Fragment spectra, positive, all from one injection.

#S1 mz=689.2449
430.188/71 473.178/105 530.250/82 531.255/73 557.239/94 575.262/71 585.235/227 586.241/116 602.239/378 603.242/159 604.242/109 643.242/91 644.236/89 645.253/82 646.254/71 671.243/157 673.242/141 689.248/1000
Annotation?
Losses from the precursor: CO2 to 645.253, CH2O2 to 643.242. No formula scored well. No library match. It comes off at 7.9 min.

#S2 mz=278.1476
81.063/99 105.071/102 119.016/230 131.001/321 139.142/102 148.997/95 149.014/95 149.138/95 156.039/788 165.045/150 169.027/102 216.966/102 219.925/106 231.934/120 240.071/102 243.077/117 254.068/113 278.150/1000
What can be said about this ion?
Low-mass fragments fit 149.138 C5H17N4O+. No formula scored well. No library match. It comes off at 7.4 min.

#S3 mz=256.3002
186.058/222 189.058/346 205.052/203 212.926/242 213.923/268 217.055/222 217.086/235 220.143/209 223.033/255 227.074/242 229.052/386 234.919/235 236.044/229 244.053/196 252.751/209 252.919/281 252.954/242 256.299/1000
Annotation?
Best ion formula, uncertain: C17H38N+. Some main peaks are unassigned, so the spectrum may be mixed. It comes off at 7.9 min.

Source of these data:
Source: Citrus sinensis
MS platform: maXis 4G
Preparation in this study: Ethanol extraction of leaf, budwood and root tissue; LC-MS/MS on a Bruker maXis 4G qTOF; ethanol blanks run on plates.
Setting: orchard grove
Health: Sick
Material: Leaf
Disease rating: 4
Genotype: rootstock Sour Orange
Strain: Parson Brown scion
Extract: ethanol
Data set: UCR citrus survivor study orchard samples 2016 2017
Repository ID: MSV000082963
